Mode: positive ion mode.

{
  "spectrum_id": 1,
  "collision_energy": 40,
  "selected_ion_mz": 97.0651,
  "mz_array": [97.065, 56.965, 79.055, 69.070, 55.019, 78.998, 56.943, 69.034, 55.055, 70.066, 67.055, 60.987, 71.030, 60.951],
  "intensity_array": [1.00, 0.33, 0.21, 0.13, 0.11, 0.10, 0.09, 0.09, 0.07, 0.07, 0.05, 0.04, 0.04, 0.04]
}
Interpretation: Neutral losses: H2O to 79.055, CO to 69.070, C2H4 to 69.034, C3H6 to 55.019. By mass alone: 79.055 C6H7+, 69.070 C5H9+, 69.034 C4H5O+, 55.055 C4H7+. Formula: undetermined. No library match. Retention time: 2.1 min.

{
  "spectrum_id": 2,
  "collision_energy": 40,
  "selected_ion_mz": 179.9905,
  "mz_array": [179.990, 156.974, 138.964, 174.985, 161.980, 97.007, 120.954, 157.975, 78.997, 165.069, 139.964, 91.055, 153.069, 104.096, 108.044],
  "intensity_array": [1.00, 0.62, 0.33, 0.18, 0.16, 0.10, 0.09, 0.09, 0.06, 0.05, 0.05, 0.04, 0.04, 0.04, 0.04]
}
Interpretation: Likely inorganic or metal-containing ion. Retention time: 2.1 min.

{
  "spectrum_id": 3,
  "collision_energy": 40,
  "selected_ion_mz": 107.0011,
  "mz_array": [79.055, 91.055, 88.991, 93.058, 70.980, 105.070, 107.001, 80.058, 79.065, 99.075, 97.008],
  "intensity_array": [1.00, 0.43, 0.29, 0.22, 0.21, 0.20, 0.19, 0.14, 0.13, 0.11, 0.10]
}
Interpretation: Formula: undetermined. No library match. The spectrum may be mixed. Retention time: 2.1 min.

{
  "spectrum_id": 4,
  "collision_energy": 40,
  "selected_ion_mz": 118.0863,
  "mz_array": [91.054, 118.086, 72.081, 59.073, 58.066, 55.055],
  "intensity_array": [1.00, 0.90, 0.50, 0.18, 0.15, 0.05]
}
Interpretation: The ion is C5H12NO2+. Retention time: 2.1 min.

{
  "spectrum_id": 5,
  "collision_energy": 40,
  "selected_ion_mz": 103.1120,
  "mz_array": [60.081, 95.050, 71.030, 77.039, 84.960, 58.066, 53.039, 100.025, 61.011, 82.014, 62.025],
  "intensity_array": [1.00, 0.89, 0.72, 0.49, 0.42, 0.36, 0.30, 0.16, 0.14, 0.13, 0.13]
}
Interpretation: By mass alone: 60.081 C3H10N+, 58.066 C3H8N+. Formula: undetermined. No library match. Retention time: 2.1 min.

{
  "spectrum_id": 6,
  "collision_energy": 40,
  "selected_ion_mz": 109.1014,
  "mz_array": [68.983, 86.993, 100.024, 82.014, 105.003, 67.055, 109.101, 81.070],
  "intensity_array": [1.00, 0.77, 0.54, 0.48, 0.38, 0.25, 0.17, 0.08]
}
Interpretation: Ion formula probably C8H13+. This spectrum alone may not be enough to confirm it. Some main peaks are unassigned, so the spectrum may be mixed. Retention time: 2.1 min.

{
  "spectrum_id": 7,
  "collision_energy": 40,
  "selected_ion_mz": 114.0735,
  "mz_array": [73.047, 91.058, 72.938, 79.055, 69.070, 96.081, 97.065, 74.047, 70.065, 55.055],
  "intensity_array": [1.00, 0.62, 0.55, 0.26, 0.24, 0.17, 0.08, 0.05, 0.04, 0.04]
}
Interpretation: Formula: undetermined. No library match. Retention time: 2.1 min.

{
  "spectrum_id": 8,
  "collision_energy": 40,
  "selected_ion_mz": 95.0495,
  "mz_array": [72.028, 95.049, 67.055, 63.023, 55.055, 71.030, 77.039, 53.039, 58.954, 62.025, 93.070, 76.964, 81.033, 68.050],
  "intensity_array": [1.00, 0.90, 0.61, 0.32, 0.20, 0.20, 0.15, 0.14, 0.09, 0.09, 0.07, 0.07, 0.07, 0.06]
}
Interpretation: Neutral losses: CO to 67.055, CH4O to 63.023. By mass alone: 81.033 C5H5O+, 77.039 C6H5+, 67.055 C5H7+, 63.023 C5H3+. Formula: undetermined. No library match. The spectrum may be mixed. Retention time: 2.1 min.

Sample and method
Organism: Homo sapiens
Instrument: Thermo Q Exactive HF-X Orbitrap
Material: gastric cancer cells
Genotype: non-targeting control shRNA
Strain: SNU-668 Erastin-resistant
Method: positive ion mode
Sample: sample source: NC2; chromatography: Reversed phase; ACQUITY UPLC HSS T3 (100 x 2.1 mm, 1.8 µm)
Dataset: Metabolomic Profiling of Gastric Cancer Post-ESRP1 Gene Knockout
